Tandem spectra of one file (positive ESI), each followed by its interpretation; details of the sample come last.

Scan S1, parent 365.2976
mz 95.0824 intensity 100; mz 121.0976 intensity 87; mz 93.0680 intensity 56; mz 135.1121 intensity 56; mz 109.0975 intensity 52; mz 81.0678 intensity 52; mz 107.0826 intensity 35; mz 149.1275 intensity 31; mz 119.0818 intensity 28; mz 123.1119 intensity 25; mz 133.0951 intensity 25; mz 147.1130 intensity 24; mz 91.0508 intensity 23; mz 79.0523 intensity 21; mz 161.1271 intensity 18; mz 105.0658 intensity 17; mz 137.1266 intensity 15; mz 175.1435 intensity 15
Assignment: Fragments with one fitting formula: 149.1275 C6H17N2O2+, 135.1121 C5H15N2O2+, 105.0658 C3H9N2O2+. tR 8.6 min.

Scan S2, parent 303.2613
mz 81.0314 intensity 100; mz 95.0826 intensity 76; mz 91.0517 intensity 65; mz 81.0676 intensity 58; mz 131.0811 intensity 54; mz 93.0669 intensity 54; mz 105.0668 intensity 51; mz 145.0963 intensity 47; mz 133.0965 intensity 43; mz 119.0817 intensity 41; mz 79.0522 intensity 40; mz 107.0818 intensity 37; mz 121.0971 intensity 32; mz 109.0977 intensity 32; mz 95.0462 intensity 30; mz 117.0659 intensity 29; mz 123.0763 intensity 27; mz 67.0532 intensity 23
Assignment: Not annotated. tR 8.6 min.

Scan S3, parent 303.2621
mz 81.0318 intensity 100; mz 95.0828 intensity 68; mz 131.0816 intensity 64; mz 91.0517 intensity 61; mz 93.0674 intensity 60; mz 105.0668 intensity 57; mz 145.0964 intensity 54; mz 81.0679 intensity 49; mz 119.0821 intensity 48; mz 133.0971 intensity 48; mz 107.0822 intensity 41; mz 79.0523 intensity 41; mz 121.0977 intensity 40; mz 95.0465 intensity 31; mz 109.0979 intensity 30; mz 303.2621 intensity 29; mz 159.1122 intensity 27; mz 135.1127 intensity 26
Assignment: Fragments with one fitting formula: 145.0964 C6H13N2O2+. tR 8.7 min.

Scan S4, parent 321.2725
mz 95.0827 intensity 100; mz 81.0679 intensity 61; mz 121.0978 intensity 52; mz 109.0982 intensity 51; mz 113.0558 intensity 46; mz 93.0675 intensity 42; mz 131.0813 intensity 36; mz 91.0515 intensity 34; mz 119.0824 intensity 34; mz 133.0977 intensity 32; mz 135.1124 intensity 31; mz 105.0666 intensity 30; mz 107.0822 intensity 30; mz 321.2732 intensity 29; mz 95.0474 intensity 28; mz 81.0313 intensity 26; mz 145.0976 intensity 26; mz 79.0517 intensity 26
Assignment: Fragments with one fitting formula: 135.1124 C5H15N2O2+. tR 8.7 min.

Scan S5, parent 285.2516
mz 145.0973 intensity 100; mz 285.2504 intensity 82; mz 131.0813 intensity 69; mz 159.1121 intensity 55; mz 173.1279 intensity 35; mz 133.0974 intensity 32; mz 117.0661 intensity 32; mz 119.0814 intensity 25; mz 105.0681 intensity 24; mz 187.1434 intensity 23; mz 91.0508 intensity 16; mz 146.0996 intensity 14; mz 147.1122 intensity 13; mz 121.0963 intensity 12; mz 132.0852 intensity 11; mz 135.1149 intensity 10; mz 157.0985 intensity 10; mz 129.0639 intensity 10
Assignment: Fragments with one fitting formula: 147.1122 C6H15N2O2+, 131.0813 C5H11N2O2+, 121.0963 C4H13N2O2+, 119.0814 C4H11N2O2+. tR 8.7 min.

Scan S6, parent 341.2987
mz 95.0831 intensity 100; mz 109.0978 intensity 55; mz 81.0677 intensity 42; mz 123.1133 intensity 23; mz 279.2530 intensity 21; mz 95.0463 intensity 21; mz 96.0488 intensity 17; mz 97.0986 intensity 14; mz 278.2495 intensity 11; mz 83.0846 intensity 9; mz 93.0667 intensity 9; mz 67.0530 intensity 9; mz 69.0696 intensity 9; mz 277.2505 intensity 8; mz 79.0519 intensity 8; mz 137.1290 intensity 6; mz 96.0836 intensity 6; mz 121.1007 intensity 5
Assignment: Fragments with one fitting formula: 83.0846 C6H11+, 69.0696 C5H9+. tR 8.7 min.

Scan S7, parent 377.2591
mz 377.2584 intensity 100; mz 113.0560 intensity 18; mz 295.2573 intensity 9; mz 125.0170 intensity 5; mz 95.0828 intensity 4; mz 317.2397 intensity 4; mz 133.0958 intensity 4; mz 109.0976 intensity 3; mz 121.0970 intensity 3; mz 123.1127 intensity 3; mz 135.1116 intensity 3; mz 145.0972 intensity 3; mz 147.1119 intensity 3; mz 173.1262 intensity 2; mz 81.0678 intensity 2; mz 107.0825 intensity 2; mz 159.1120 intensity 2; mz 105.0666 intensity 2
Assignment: Tentative composition C25H33N2O+. Another ion of the same compound would help confirm this. tR 8.7 min.

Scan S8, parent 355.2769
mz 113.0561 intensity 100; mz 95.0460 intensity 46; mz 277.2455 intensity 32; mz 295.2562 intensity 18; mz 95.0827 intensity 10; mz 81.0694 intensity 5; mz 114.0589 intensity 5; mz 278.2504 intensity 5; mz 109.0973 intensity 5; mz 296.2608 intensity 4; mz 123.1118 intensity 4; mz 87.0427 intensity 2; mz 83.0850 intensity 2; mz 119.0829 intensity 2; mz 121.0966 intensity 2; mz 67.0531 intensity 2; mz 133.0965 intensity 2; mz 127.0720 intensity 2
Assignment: Mass differences fit C2H4O2 to 295.2562. Fragments with one fitting formula: 81.0694 C6H9+. tR 8.8 min.

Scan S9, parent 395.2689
mz 395.2685 intensity 100 = C25H35N2O2+ precursor; mz 335.2478 intensity 15 = C23H31N2+ (loss of C2H4O2); mz 95.0834 intensity 7; mz 321.2722 intensity 5
Assignment: Tentative composition C25H35N2O2+. tR 8.8 min.
Structure candidates for C25H34N2O2 [M+H]+, most likely first: CC(=O)OC1CCC2(C)C(=CCC3C2CCC2(C)C(C4=CNNC=C4)=CCC32)C1 (0.24); CC(=O)OC1CCC2(C)C(=CCC3C2CCC2(C)C(C(C#N)CC#N)CCC32)C1 (0.08); CC(=O)OC1CCC2(C)C(=CCC3C2CCC2(C)C(n4cnc(C)c4)=CCC32)C1 (0.03); not listed (0.65)

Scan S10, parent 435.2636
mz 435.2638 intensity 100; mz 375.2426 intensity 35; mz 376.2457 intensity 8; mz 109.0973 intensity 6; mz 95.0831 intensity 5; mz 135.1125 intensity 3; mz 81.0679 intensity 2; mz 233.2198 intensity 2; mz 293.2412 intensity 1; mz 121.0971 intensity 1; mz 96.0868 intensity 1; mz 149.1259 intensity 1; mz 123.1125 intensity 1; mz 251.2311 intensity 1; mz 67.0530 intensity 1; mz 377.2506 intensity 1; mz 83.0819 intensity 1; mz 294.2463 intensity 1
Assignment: Mass differences fit C2H4O2 to 375.2426. Fragments with one fitting formula: 135.1125 C5H15N2O2+. tR 8.9 min.

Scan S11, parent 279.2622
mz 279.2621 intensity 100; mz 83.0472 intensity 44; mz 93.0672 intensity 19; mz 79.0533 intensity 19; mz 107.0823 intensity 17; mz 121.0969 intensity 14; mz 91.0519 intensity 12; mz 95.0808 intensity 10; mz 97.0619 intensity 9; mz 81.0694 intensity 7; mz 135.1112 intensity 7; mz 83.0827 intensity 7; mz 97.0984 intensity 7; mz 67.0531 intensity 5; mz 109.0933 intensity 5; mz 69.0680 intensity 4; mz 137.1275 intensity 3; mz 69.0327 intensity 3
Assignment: Fragments with one fitting formula: 121.0969 C4H13N2O2+. tR 8.9 min.

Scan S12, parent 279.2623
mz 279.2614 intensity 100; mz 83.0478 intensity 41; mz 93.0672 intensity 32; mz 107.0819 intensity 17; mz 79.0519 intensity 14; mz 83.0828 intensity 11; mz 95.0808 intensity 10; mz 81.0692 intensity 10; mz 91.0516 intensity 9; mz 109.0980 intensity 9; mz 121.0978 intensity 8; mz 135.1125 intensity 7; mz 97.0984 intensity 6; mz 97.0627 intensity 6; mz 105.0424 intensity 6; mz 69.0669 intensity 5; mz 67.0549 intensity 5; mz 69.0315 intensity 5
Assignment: Fragments with one fitting formula: 135.1125 C5H15N2O2+, 67.0549 C5H7+. tR 9.0 min.

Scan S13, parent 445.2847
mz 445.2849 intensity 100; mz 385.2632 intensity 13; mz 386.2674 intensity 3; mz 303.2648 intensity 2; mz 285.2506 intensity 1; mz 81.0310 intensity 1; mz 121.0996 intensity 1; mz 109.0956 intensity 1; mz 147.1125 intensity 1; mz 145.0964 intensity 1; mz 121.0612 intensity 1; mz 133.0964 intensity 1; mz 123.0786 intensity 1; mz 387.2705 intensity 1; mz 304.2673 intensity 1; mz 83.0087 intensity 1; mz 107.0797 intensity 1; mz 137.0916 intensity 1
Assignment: Mass differences fit C2H4O2 to 385.2632. Fragments with one fitting formula: 147.1125 C6H15N2O2+, 145.0964 C6H13N2O2+. tR 9.2 min.

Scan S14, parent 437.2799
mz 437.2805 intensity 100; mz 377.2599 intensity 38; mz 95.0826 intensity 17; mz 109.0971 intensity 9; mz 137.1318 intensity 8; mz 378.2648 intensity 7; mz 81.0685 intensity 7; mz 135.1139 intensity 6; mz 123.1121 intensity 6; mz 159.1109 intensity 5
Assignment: Mass differences fit C2H4O2 to 377.2599. Fragments with one fitting formula: 137.1318 C10H17+. tR 9.3 min.

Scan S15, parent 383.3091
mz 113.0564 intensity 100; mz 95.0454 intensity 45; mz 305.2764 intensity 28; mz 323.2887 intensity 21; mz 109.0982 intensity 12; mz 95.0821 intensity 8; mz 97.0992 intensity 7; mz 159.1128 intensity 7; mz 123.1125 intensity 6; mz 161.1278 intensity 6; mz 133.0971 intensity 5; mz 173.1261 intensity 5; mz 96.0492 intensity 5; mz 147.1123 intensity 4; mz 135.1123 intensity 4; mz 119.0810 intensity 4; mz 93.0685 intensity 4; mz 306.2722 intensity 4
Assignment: Mass differences fit C2H4O2 to 323.2887. Fragments with one fitting formula: 133.0971 C5H13N2O2+. tR 9.3 min.

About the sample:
Source given for the study: food metagenome
MS platform: maXis
Extract: ethanol
Material: food and beverage
Method: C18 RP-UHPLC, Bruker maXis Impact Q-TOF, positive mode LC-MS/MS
Study: Global Foodomics dataset 3500
Tags: food
